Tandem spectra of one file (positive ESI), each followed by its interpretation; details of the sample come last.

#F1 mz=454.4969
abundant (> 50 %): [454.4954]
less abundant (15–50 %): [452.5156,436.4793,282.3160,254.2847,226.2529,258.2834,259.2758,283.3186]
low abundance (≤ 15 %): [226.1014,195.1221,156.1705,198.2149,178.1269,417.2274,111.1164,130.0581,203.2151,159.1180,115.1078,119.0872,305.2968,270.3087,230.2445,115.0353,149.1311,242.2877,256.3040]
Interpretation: The ion is C30H64NO+. A better scan would help confirm this. Much of the strong signal is not assigned to this ion. Retention 682 s.

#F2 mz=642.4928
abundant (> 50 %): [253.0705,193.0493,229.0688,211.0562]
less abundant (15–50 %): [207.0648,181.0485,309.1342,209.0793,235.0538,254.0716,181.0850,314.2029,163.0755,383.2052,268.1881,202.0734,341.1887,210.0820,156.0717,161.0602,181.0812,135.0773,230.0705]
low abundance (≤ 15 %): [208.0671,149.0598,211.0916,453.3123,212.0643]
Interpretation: Best ion formula, uncertain: C36H68NO8+. A better scan would help confirm this. Retention 679 s.

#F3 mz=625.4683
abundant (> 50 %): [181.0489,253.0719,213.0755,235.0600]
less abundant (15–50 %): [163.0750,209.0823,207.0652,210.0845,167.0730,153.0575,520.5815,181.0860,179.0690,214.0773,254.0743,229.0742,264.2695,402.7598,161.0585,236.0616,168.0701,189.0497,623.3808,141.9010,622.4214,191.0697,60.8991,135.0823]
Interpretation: Best ion formula, uncertain: C36H65O8+. This ion alone may not settle the call. Retention 688 s.

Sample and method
Species named by the depositors: Pseudomonas aeruginosa group
Instrument: maXis
Setting: pH 5.5
Material: sputum culture in artificial CF medium
Study: WinCF pH Experiments
